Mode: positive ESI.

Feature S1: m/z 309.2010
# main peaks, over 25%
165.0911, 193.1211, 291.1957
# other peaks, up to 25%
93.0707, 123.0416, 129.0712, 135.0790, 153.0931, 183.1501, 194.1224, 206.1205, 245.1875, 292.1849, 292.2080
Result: Likely formula C18H28O4 ([M+H]+, ion C18H29O4+). This scan alone may not settle the call. tR 5.8 min.

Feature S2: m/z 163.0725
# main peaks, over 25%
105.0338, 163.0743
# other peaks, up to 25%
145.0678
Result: Likely formula C10H10O2 ([M+H]+, ion C10H11O2+). This scan alone may not settle the call. tR 6.1 min.
Candidates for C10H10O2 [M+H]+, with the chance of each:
- Benzoylacetone, CC(=O)CC(=O)c1ccccc1 (0.11)
- 1-(7-methoxycyclohepta-1,3,4,6-tetraen-1-yl)ethanone, COC1=CC=C=CC=C1C(C)=O (0.03)
- 1-ethyl-3-phenyl-2,4-dioxabicyclo[1.1.0]butane, CCC12OC1(c1ccccc1)O2 (0.03)
- Allyl benzoate, C=CCOC(=O)c1ccccc1 (0.03)
- other (0.80)

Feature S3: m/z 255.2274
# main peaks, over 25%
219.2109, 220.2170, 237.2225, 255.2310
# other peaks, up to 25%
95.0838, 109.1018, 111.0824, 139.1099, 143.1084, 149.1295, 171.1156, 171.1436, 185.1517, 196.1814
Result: Ion formula C16H31O2+; adduct and structure open. This scan alone may not settle the call. tR 5.8 min.

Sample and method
Organism or sample type: Mus musculus
Mass spectrometer: maXis
Preparation in this study: Mouse samples and SA113 culture extracts (EtOAc/CHCl3 or MeOH) analysed by LC-MS on a maXis qTOF instrument.
Sample: group: G1
Dataset: Staphylococcus aureus SA113 - Mice atopic dermatitis experiments
Repository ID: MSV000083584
